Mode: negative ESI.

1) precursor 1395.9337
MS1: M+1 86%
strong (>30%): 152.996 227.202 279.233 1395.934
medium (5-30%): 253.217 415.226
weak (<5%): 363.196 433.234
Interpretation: Ion formula probably C77H137O17P2-. Confidence 0.53. RT = 9.5 min Collision energy 28.
Annotated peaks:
- 152.996 = C3H6O5P-
- 227.202 = C14H27O2-
- 253.217 = C16H29O2-
- 279.233 = C18H31O2-
- 415.226 = C21H36O6P-
- 1395.934 = C77H137O17P2- (precursor)

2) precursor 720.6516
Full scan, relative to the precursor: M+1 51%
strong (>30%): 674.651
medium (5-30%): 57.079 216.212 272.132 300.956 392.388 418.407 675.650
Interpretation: The ion is C45H86NO5-. This scan alone may not settle the call. RT = 9.6 min Collision energy 28.

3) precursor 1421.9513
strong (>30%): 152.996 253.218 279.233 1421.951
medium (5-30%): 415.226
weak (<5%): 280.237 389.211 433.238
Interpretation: Ion C79H139O17P2-, likely [M-H]- of C79H140O17P2; structure open. Class: Glycerophospholipids. Confidence 0.71. RT = 9.6 min Collision energy 28.
Annotated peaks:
- 152.996 = C3H6O5P-
- 253.218 = C16H29O2-
- 279.233 = C18H31O2-
- 389.211 = C19H34O6P-
- 415.226 = C21H36O6P-
- 1421.951 = C79H139O17P2- (precursor)

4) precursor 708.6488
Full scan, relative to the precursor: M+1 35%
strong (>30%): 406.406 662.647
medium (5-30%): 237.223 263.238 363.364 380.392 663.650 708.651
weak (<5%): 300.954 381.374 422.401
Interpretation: Tentatively the lipid Cer 43:1;O2 (C43H85NO3, [M+HCOO]-). Confidence 0.64. RT = 9.6 min Collision energy 28.
Annotated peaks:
- 237.223 = C16H29O-
- 263.238 = C18H31O-
- 363.364 = C25H47O-
- 380.392 = C25H50NO-
- 381.374 = C25H49O2-
- 406.406 = C27H52NO-
- 422.401 = C27H52NO2-
- 662.647 = C43H84NO3- (CH2O2 lost)
- 708.651 = C44H86NO5- (precursor)

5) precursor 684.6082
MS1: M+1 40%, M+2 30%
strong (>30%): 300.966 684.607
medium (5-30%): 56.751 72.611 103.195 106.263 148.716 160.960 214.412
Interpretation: Ion formula probably C42H83ClNO3-. This ion alone may not settle the call. RT = 9.6 min Collision energy 28.

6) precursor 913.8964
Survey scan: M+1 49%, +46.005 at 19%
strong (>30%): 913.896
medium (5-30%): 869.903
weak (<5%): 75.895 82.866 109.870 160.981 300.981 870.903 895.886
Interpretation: Ion formula probably C61H117O4-. This ion alone may not settle the call. RT = 9.6 min Collision energy 28.

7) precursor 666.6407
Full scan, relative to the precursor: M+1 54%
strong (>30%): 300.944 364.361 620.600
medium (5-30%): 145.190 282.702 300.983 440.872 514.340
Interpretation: Tentatively the lipid Cer 42:0;O3 (C42H85NO4, [M-H]-). RT = 9.6 min Collision energy 28.

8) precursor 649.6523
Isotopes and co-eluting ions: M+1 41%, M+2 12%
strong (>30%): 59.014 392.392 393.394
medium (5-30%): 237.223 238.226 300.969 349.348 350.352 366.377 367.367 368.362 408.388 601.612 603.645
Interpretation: Losses from the precursor: CH2O2 to 603.645. By mass alone: 59.014 C2H3O2-. RT = 9.7 min Collision energy 28.

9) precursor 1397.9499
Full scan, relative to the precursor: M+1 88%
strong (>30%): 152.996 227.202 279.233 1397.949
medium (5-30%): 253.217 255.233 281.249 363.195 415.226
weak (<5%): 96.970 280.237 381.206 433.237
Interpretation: Tentatively the lipid CL 68:5 (C77H140O17P2, [M-H]-). Confidence 0.53. RT = 9.7 min Collision energy 28.
Annotated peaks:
- 96.970 = H2O4P-
- 152.996 = C3H6O5P-
- 227.202 = C14H27O2-
- 253.217 = C16H29O2-
- 255.233 = C16H31O2-
- 279.233 = C18H31O2-
- 281.249 = C18H33O2-
- 363.195 = C17H32O6P-
- 381.206 = C17H34O7P-
- 415.226 = C21H36O6P-
- 433.237 = C21H38O7P-
- 1397.949 = C77H139O17P2- (precursor)

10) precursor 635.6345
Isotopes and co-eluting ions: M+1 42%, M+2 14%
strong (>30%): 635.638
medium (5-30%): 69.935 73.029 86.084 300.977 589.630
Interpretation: Ion formula probably C42H83O3-. This scan alone may not settle the call. RT = 9.7 min Collision energy 28.

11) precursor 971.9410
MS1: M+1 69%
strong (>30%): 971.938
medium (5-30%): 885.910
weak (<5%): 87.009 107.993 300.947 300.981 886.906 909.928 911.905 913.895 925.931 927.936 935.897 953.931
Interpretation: Losses from the precursor: H2O to 953.931. By mass alone: 87.009 C3H3O3-. RT = 9.7 min Collision energy 28.

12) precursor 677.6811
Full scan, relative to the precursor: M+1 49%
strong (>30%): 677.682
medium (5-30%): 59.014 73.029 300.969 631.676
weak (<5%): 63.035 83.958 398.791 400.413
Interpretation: Ion formula probably C45H89O3-. This scan alone may not settle the call. Confidence 0.82. RT = 9.7 min Collision energy 28.
Annotated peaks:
- 59.014 = C2H3O2-
- 73.029 = C3H5O2-
- 631.676 = C44H87O- (CH2O2 lost)
- 677.682 = C45H89O3- (precursor)

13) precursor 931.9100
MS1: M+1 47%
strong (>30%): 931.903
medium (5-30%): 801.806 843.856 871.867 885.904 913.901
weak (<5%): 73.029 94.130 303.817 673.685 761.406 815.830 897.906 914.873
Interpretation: Ion formula probably C61H119O5-. This scan alone may not settle the call. Confidence 0.70. RT = 9.7 min Collision energy 28.
Annotated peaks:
- 73.029 = C3H5O2-
- 673.685 = C46H89O2-
- 801.806 = C54H105O3-
- 843.856 = C57H111O3- (C4H8O2 lost)
- 885.904 = C60H117O3- (CH2O2 lost)
- 913.901 = C61H117O4- (H2O lost)
- 931.903 = C61H119O5- (precursor)

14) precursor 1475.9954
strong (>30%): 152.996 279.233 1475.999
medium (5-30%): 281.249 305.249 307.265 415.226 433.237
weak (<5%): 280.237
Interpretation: Ion formula probably C83H145O17P2-. This scan alone may not settle the call. Confidence 0.74. RT = 9.7 min Collision energy 28.
Annotated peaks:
- 152.996 = C3H6O5P-
- 279.233 = C18H31O2-
- 281.249 = C18H33O2-
- 305.249 = C20H33O2-
- 307.265 = C20H35O2-
- 415.226 = C21H36O6P-
- 433.237 = C21H38O7P-
- 1475.999 = C83H145O17P2- (precursor)

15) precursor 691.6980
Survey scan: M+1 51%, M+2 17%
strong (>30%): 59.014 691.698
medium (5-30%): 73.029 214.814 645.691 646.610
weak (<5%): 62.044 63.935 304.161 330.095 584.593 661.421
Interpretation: Ion formula probably C46H91O3-. This scan alone may not settle the call. Confidence 0.70. RT = 9.7 min Collision energy 28.
Annotated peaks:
- 59.014 = C2H3O2-
- 73.029 = C3H5O2-
- 645.691 = C45H89O- (CH2O2 lost)
- 691.698 = C46H91O3- (precursor)

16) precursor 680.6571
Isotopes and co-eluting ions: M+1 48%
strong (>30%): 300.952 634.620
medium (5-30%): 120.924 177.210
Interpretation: Reads as inorganic or metal-containing ion. Confidence 0.65. RT = 9.7 min Collision energy 28.

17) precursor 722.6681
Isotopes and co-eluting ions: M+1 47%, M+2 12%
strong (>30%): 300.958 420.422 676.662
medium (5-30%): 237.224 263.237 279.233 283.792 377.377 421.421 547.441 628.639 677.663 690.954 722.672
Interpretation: Ion formula probably C45H88NO5-. This ion alone may not settle the call. Confidence 0.53. RT = 9.7 min Collision energy 28.
Annotated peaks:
- 279.233 = C18H31O2-
- 420.422 = C28H54NO-
- 628.639 = C43H82NO- (C2H6O4 lost)
- 676.662 = C44H86NO3- (CH2O2 lost)
- 722.672 = C45H88NO5- (precursor)

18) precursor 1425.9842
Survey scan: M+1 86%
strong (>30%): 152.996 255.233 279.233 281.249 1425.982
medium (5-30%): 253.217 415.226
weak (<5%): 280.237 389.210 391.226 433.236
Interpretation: Ion formula probably C79H143O17P2-. Confidence 0.69. RT = 9.7 min Collision energy 28.
Annotated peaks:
- 152.996 = C3H6O5P-
- 253.217 = C16H29O2-
- 255.233 = C16H31O2-
- 279.233 = C18H31O2-
- 281.249 = C18H33O2-
- 389.210 = C19H34O6P-
- 391.226 = C19H36O6P-
- 415.226 = C21H36O6P-
- 433.236 = C21H38O7P-
- 1425.982 = C79H143O17P2- (precursor)

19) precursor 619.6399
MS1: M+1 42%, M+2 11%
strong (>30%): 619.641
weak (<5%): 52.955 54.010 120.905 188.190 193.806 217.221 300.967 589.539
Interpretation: Reads as inorganic or metal-containing ion. Confidence 0.65. RT = 9.8 min Collision energy 28.

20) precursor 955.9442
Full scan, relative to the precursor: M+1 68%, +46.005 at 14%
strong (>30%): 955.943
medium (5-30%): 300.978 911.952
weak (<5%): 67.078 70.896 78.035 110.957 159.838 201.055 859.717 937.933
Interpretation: Losses from the precursor: H2O to 937.933. By mass alone: 78.035 C5H4N-. RT = 9.8 min Collision energy 28.

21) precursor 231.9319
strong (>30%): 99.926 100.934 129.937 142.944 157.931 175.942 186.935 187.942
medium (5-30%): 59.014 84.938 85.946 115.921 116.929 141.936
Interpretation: Reads as inorganic or metal-containing ion. Confidence 0.80. RT = 9.8 min Collision energy 28.

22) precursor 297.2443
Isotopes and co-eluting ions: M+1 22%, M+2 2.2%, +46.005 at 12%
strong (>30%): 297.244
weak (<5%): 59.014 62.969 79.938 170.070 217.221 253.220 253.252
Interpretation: The ion is C18H33O3-. This scan alone may not settle the call. RT = 9.8 min Collision energy 28.

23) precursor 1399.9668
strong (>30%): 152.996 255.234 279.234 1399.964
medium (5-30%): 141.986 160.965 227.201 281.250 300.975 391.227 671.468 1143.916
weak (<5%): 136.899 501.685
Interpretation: Tentatively the lipid CL 68:4 (C77H142O17P2, [M-H]-). Confidence 0.55. RT = 9.8 min Collision energy 28.
Annotated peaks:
- 152.996 = C3H6O5P-
- 160.965 = C4H2O5P-
- 255.234 = C16H31O2-
- 279.234 = C18H31O2-
- 300.975 = C10H6O9P-
- 391.227 = C19H36O6P-
- 1143.916 = C66H128O12P-
- 1399.964 = C77H141O17P2- (precursor)

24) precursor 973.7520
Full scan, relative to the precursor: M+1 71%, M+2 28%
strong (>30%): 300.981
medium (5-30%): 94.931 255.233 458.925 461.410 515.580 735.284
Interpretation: Ion formula probably C62H101O8-. RT = 9.8 min Collision energy 28.

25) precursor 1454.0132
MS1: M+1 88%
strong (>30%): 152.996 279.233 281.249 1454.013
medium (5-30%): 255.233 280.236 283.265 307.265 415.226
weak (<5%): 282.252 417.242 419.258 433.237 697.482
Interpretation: Ion formula probably C81H147O17P2-. The call may need more than this one scan. Confidence 0.67. RT = 9.9 min Collision energy 28.
Annotated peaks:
- 152.996 = C3H6O5P-
- 255.233 = C16H31O2-
- 279.233 = C18H31O2-
- 281.249 = C18H33O2-
- 283.265 = C18H35O2-
- 307.265 = C20H35O2-
- 415.226 = C21H36O6P-
- 417.242 = C21H38O6P-
- 433.237 = C21H38O7P-
- 1454.013 = C81H147O17P2- (precursor)

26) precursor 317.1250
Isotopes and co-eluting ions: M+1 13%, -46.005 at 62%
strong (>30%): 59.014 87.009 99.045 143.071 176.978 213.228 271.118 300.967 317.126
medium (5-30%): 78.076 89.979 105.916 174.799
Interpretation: The ion is C14H21O8-. This scan alone may not settle the call. RT = 9.9 min Collision energy 28.

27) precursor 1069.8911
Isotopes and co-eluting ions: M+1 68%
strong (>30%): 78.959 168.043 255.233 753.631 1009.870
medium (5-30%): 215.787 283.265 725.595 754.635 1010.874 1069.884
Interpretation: Ion formula probably C62H122N2O9P-. Confidence 0.50. RT = 10.0 min Collision energy 28.
Candidates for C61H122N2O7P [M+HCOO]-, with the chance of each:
- CCCCCCCCCCCCCC=CC(OC(=O)CCCCCCCCCCCCCCC)C(COP(=O)(O)OCC[N+](C)(C)C)NC(=O)CCCCCCCCCCCCCCCCCCCCC 0.07
- CCCCCCCCCCCC=CC(OC(=O)CCCCCCCCCCCCCCC)C(COP(=O)(O)OCC[N+](C)(C)C)NC(=O)CCCCCCCCCCCCCCCCCCCCCCC 0.05
- none of these 0.88
Annotated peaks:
- 78.959 = O3P-
- 168.043 = C4H11NO4P-
- 255.233 = C16H31O2-
- 283.265 = C18H35O2-
- 753.631 = C44H86N2O5P-
- 1009.870 = C60H118N2O7P- (C2H4O2 lost)
- 1069.884 = C62H122N2O9P- (precursor)

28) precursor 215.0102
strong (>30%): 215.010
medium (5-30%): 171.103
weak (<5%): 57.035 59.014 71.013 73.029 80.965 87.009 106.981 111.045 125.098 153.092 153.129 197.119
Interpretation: Ion formula probably C10H3N2O4-. The call may need more than this one scan. The spectrum may be mixed. RT = 10.0 min Collision energy 28.

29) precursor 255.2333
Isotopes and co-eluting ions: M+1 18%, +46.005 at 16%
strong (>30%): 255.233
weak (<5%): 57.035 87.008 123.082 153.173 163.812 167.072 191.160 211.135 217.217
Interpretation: The ion is C16H31O2-. Possibly formed in the source. RT = 10.0 min Collision energy 28.

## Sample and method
Source: Mus musculus
Instrument: Thermo Q Exactive HF hybrid Orbitrap
Sample: material: liver; medium: standard chow diet
Dataset: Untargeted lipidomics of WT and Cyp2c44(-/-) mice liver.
